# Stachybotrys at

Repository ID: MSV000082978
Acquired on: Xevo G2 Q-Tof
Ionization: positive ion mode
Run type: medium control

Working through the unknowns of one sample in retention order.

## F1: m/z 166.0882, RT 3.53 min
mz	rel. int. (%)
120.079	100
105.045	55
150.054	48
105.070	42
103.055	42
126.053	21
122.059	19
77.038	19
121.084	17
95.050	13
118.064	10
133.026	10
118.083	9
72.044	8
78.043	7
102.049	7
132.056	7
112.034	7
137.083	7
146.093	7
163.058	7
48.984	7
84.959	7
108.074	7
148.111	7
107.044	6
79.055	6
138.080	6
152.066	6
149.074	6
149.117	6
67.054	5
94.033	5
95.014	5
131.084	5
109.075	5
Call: Ion C9H12NO2+, likely [M+H]+ of C9H11NO2; structure open.

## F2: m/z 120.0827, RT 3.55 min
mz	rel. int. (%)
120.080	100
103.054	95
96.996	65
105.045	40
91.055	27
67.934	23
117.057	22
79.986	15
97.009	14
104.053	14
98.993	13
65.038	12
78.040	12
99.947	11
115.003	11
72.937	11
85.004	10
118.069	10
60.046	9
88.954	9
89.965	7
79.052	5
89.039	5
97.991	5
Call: Ion formula probably C8H10N+. May be an in-source fragment.

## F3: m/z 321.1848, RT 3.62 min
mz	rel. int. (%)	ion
120.081	100	C8H10N+
128.107	39	C7H14NO+ (loss of C10H11NO3)
86.096	29	C5H12N+
162.091	18	C10H12NO+ (loss of C7H13NO3)
166.087	16
121.083	9
103.055	6	C8H7+
129.109	6
132.100	6
190.087	6
277.071	4
243.109	4
Call: Ion C17H25N2O4+, likely [M+H]+ of C17H24N2O4; structure open. A better scan would help confirm this.
Possible structures for C17H24N2O4 [M+H]+ (probability): CC(=O)NC(Cc1ccccc1)C(=O)NC(CC(C)C)C(=O)O: 0.13; CC(=O)NC(CC(C)C)C(=O)NC(Cc1ccccc1)C(=O)O: 0.11; 2-[[(2S)-2-acetamido-3-phenylpropanoyl]amino]hexanoic acid, CCCCC(NC(=O)C(Cc1ccccc1)NC(C)=O)C(=O)O: 0.04; other: 0.72

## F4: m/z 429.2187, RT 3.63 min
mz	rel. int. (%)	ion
205.097	100	C11H13N2O2+
188.071	91	C11H10NO2+
86.096	61	C5H12N+
132.080	61	C9H10N+
132.101	55	C6H14NO2+
159.090	49	C10H11N2+
270.123	44	C15H16N3O2+ (loss of C7H13NO3)
298.118	37	C16H16N3O3+ (loss of C6H13NO2)
120.079	35
130.065	29	C9H8N+
146.060	26	C9H8NO+
84.043	24	C4H6NO+
367.127	23
197.131	22	C15H17+
225.100	22	C11H15NO4+•
166.086	20	C9H12NO2+
133.086	19
206.097	19	C15H12N+
170.061	18	C11H8NO+
123.056	18	C6H7N2O+
187.088	17
384.156	16	C20H22N3O5+ (loss of C2H7N)
121.084	14
225.125	14	C14H15N3+•
125.071	14	C6H9N2O+
142.066	14	C10H8N+
144.078	13
111.054	13	C5H7N2O+
131.069	12
136.075	12	C8H10NO+
183.082	12
427.126	11
429.220	11
173.071	10	C10H9N2O+
189.067	10	C10H9N2O2+
299.124	10
Call: Ion formula probably C22H29N4O5+.

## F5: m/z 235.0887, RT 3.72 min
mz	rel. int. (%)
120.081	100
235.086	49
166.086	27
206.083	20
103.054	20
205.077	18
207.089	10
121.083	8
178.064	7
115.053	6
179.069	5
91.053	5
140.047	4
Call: Ranked ion formulas (unconfirmed): C15H11N2O+ 0.77. The first would be C15H10N2O as [M+H]+. Under C15H11N2O+: peaks explained: 178.064 C13H8N+, 115.053 C9H7+, 103.054 C8H7+, 91.053 C7H7+.

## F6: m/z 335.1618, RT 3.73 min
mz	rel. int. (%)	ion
120.080	100	C8H10N+
166.085	54	C9H12NO2+ (loss of C8H11NO3)
72.081	23	C4H10N+
103.054	17	C8H7+
142.086	13	C7H12NO2+ (loss of C10H11NO3)
121.084	10
146.058	10
118.088	10
107.049	9	C7H7O+
212.111	8
190.086	7	C11H12NO2+ (loss of C6H11NO3)
175.074	6
333.172	6
258.111	6	C15H16NO3+ (loss of C2H7NO2)
285.126	6
118.065	6	C8H8N+
167.078	5
167.095	5
164.980	5
303.128	5
262.107	5	C14H16NO4+ (loss of C3H7NO)
307.123	4
132.044	4	C8H6NO+
86.097	4	C5H12N+
Call: Ion formula probably C17H23N2O5+. A better scan would help confirm this.

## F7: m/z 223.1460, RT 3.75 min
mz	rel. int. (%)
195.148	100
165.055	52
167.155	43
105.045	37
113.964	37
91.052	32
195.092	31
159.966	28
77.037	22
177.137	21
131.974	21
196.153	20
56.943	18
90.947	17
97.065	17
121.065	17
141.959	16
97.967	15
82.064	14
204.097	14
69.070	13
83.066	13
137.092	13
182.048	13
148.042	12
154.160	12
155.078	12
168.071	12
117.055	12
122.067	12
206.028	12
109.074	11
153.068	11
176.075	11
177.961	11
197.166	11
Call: Ion formula probably C12H19N2O2+. Some main peaks are unassigned, so the spectrum may be mixed.

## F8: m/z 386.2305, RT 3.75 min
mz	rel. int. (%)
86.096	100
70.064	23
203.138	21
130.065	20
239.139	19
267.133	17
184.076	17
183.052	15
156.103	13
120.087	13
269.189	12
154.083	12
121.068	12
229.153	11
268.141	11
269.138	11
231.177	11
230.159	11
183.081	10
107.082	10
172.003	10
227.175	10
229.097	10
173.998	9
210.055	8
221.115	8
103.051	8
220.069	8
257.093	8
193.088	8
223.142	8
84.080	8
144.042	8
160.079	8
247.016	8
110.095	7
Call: Small ions: 130.065 C9H8N+, 86.096 C5H12N+, 84.080 C5H10N+, 70.064 C4H8N+. Commonly read as 130.065 (indole methylene), 86.096 (leucine or isoleucine immonium), 70.064 (proline immonium), though other structures fit.

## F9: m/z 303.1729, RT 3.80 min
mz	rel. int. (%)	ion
303.170	100	C17H23N2O3+ (precursor)
227.175	74
211.108	46	C10H15N2O3+ (loss of C7H8)
122.082	44
169.097	32	C8H13N2O2+ (loss of C9H10O)
86.096	30	C5H12N+
275.120	27
158.117	25	C8H16NO2+ (loss of C9H7NO)
120.079	24
182.153	22	C11H20NO+ (loss of C6H3NO2)
121.074	22
225.137	22	C15H17N2+ (loss of C2H6O3)
115.054	21	C9H7+ (loss of C8H16N2O3)
103.054	20	C8H7+
147.090	20
130.062	20
285.161	19
146.059	16
267.150	16	C17H19N2O+ (loss of 2 H2O)
79.022	15
113.035	15	C4H5N2O2+ (loss of C13H18O)
114.090	15
156.137	15	C9H18NO+ (loss of C8H5NO2)
162.055	15	C9H8NO2+ (loss of C8H15NO)
72.044	14	C3H6NO+
116.055	14
144.043	13
184.133	13	C10H18NO2+ (loss of C7H5NO)
129.071	13
128.064	12
141.103	11
107.050	11	C7H7O+ (loss of C10H16N2O2)
163.084	11
170.117	11	C9H16NO2+ (loss of C8H7NO)
242.080	11
132.044	10	C8H6NO+ (loss of C9H17NO2)
Call: Ion C17H23N2O3+, likely [M+H]+ of C17H22N2O3; structure open.

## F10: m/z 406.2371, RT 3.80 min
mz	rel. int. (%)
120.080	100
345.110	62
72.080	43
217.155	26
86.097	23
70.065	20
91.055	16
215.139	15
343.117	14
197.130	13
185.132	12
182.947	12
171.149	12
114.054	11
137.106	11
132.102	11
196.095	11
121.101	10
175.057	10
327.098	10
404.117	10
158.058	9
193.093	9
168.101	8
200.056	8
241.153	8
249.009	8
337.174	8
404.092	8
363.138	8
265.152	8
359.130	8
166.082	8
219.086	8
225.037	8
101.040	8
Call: Small ions: 121.101 C9H13+, 120.080 C8H10N+, 114.054 C5H8NO2+, 91.055 C7H7+, 86.097 C5H12N+, 72.080 C4H10N+, 70.065 C4H8N+. Commonly read as 120.080 (phenylalanine immonium), 91.055 (benzyl or tropylium), 86.097 (leucine or isoleucine immonium), though other structures fit.

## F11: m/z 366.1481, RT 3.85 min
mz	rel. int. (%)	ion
245.092	100	C13H13N2O3+ (loss of C7H7NO)
345.107	85
203.080	69	C11H11N2O2+ (loss of C9H9NO2)
91.054	55	C7H7+
146.059	38	C9H8NO+
130.064	34	C9H8N+
174.056	33
120.082	23	C8H10N+
175.086	21	C10H11N2O+ (loss of C10H9NO3)
118.066	21
246.096	20
299.108	20
92.058	19
301.118	17	C16H17N2O4+ (loss of C4H3N)
301.147	17
103.054	14	C8H7+
121.066	14	C8H9O+
124.079	13
320.137	13	C19H18N3O2+ (loss of CH2O2)
137.111	13
128.050	13	C9H6N+
275.115	12	C15H17NO4+•
132.047	12
184.076	12	C12H10NO+ (loss of C8H10N2O3)
244.112	11	C18H14N+ (loss of C2H6N2O4)
321.181	11
153.037	11
283.108	11	C16H15N2O3+ (loss of C4H5NO)
202.051	10	C11H8NO3+ (loss of C9H12N2O)
116.984	10
225.141	10
108.042	9
346.103	9
348.132	9	C20H18N3O3+ (loss of H2O)
152.107	9	C9H14NO+
273.088	9	C14H13N2O4+ (loss of C6H7N)
Call: Ion C20H20N3O4+, likely [M+H]+ of C20H19N3O4; structure open.
Possible structures for C20H19N3O4 [M+H]+ (probability): Raistrickindole A, O=C1C(Cc2ccccc2)N=C(O)C2CC3(O)c4ccccc4NC3ON12: 0.15; other: 0.85

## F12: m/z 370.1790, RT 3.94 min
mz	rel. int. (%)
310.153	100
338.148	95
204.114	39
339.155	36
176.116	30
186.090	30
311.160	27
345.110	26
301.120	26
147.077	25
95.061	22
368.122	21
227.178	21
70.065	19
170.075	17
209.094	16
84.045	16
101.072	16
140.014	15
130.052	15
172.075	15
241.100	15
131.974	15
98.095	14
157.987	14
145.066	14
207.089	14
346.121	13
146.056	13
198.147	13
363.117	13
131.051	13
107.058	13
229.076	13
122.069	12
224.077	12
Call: Mass differences fit CH4O to 338.148, C2H4O2 to 310.153. Small ions: 84.045 C4H6NO+, 70.065 C4H8N+. Commonly read as 84.045 (glutamate or glutamine fragment), 70.065 (proline immonium), though other structures fit.

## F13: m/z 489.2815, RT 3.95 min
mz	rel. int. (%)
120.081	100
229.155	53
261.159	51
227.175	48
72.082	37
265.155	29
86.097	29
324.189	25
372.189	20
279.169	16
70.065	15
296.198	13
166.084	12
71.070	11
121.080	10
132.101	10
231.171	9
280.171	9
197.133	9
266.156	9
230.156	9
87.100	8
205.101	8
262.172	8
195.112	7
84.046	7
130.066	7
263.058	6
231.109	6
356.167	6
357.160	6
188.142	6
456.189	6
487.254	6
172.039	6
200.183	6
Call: Small ions: 120.081 C8H10N+, 86.097 C5H12N+, 70.065 C4H8N+. Commonly read as 120.081 (phenylalanine immonium), 86.097 (leucine or isoleucine immonium), though other structures fit. Ranked ion formulas (unconfirmed): C27H41N2O4S+ 0.09.

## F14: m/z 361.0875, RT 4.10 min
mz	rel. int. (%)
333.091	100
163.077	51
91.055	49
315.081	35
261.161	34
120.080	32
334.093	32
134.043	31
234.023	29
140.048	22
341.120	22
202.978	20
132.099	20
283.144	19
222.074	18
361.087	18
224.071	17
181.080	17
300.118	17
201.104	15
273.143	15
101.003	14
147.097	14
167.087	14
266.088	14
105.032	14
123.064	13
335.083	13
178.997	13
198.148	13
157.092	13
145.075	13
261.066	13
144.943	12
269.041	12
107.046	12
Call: Small ions: 120.080 C8H10N+, 91.055 C7H7+. Commonly read as 120.080 (phenylalanine immonium), 91.055 (benzyl or tropylium), though other structures fit.

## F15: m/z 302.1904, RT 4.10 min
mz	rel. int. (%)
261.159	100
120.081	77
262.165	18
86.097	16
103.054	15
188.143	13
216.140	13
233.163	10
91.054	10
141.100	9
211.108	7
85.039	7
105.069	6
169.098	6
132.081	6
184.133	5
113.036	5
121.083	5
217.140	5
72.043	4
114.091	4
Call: Small ions: 132.081 C9H10N+, 120.081 C8H10N+, 103.054 C8H7+, 91.054 C7H7+, 86.097 C5H12N+, 85.039 C3H5N2O+. Commonly read as 120.081 (phenylalanine immonium), 86.097 (leucine or isoleucine immonium), though other structures fit.

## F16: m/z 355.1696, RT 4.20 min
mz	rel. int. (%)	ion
120.081	100	C8H10N+
166.086	44	C9H12NO2+ (loss of C11H11NO2)
162.093	24
121.085	19
307.118	13	C19H17NO3+•
178.060	7
107.048	6
239.176	5
174.054	5	C10H8NO2+ (loss of C10H15NO2)
211.147	5	C16H19+ (loss of C4H4N2O4)
144.044	5	C9H6NO+
339.090	4
308.121	4
144.077	4
184.063	4
Call: Ion C20H23N2O4+, likely [M+H]+ of C20H22N2O4; structure open. Likely class: Carboxylic acids and derivatives.
Possible structures for C20H22N2O4 [M+H]+ (probability): CC(=O)NC(Cc1ccccc1)C(=O)NC(Cc1ccccc1)C(=O)O: 0.43; other: 0.57
